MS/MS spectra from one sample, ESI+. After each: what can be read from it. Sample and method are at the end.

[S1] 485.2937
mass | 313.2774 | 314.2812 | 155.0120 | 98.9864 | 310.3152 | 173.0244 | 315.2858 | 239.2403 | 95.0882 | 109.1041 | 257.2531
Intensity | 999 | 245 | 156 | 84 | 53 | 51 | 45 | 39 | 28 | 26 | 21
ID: Tentatively the lipid LPG 16:0 (C22H45O9P, [M+H]+). This ion alone may not settle the call. Retention 406 s.
Assigned peaks: 313.2774: C19H37O3+

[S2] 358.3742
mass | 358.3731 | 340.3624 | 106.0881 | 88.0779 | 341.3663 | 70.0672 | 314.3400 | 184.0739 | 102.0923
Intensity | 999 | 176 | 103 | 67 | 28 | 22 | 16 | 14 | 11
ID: Ion formula probably C22H48NO2+. Retention 424 s.
Structure candidates for C22H47NO2 [M+H]+, most likely first: Stearyldiethanolamine, CCCCCCCCCCCCCCCCCCN(CCO)CCO, p=0.11; other, p=0.89
Assigned peaks: 358.3731: C22H48NO2+ precursor; 340.3624: C22H46NO+ (H2O lost); 314.3400: C20H44NO+ (C2H4O lost); 106.0881: C4H12NO2+; 102.0923: C5H12NO+; 70.0672: C4H8N+

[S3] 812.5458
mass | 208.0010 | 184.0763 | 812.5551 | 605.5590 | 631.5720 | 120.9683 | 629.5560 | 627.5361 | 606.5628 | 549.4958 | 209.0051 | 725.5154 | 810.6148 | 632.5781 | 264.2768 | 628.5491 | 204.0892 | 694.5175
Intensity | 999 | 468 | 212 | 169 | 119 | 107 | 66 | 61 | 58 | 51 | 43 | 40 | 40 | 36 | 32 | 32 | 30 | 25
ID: Tentatively the lipid PS 38:4 (C44H78NO10P, [M+H]+). Retention 441 s.
Assigned peaks: 812.5551: C44H79NO10P+ precursor; 631.5720: C41H75O4+; 629.5560: C41H73O4+; 627.5361: C41H71O4+; 605.5590: C39H73O4+; 208.0010: C5H7NO6P+; 184.0763: C12H10NO+; 120.9683: C2H2O4P+

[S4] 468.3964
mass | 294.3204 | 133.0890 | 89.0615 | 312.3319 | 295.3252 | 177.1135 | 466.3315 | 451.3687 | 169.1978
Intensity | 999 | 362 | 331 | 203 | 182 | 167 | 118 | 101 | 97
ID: Ion formula probably C24H54NO7+. Retention 442 s.

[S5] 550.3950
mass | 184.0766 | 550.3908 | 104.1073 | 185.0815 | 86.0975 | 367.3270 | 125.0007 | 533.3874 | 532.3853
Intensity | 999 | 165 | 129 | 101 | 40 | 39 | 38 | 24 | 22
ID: [M+H]+ of LPC 20:1, C28H56NO7P. A better scan would help confirm this. Retention 445 s.
Assigned peaks: 550.3908: C28H57NO7P+ precursor; 184.0766: C12H10NO+; 104.1073: C5H14NO+; 86.0975: C5H12N+

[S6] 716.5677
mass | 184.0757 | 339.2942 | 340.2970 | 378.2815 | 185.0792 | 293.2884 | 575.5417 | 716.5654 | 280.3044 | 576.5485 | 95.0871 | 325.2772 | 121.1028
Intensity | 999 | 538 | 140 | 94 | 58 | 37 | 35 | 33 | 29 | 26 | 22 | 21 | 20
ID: Ion formula probably C40H79NO7P+. Retention 472 s.

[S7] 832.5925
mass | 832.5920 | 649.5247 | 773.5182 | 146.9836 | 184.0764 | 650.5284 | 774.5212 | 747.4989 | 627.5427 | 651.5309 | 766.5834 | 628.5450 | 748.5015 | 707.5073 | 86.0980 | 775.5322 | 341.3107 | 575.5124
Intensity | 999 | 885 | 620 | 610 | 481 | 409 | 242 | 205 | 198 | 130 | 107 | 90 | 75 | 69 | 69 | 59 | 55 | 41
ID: Ion formula probably C46H84NNaO8P+. Retention 482 s.
Assigned peaks: 832.5920: C46H84NNaO8P+ precursor; 775.5322: C43H77NaO8P+ (C3H7N lost); 773.5182: C43H75NaO8P+ (C3H9N lost); 747.4989: C41H73NaO8P+ (C5H11N lost); 184.0764: C12H10NO+; 86.0980: C5H12N+

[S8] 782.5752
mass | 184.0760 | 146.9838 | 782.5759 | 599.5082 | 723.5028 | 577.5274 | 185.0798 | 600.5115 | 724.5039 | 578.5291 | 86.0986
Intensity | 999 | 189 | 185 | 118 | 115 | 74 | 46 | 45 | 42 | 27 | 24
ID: Ion formula C42H82NNaO8P+; adduct and structure open. A better scan would help confirm this. Retention 485 s.
Assigned peaks: 782.5759: C42H82NNaO8P+ precursor; 723.5028: C39H73NaO8P+ (C3H9N lost)

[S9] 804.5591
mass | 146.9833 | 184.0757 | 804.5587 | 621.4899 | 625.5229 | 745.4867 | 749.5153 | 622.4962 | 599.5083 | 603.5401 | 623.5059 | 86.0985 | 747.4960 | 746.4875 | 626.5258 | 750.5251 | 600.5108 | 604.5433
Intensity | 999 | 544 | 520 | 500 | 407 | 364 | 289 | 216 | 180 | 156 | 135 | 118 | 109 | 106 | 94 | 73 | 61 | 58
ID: Mass differences fit C3H9N to 745.4867. By mass alone: 86.0985 C5H12N+. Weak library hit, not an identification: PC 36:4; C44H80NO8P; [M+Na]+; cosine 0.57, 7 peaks. Retention 526 s.

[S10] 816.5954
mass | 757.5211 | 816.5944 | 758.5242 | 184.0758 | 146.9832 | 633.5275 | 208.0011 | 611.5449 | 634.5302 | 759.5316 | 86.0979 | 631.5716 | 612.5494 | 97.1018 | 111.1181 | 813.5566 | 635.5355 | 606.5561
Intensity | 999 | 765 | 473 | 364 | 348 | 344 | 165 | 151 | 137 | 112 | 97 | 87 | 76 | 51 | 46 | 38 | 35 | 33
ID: Ion formula probably C46H84NNaO7P+. Retention 536 s.
Assigned peaks: 816.5944: C46H84NNaO7P+ precursor; 759.5316: C43H77NaO7P+ (C3H7N lost); 757.5211: C43H75NaO7P+ (C3H9N lost); 111.1181: C8H15+; 97.1018: C7H13+; 86.0979: C5H12N+

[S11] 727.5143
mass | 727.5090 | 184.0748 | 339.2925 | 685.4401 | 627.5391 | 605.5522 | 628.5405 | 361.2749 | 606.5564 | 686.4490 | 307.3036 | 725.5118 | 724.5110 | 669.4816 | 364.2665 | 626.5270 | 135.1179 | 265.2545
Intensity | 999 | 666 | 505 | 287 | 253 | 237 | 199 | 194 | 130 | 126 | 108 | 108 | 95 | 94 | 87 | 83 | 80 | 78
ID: By mass alone: 135.1179 C10H15+. Retention 608 s.

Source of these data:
Source: Homo sapiens
MS platform: maXis
Sample: material: saliva; extract: methanol; treatment: before tooth brushing; time: time point 8
Dataset: SEED - Saliva Metabolomics
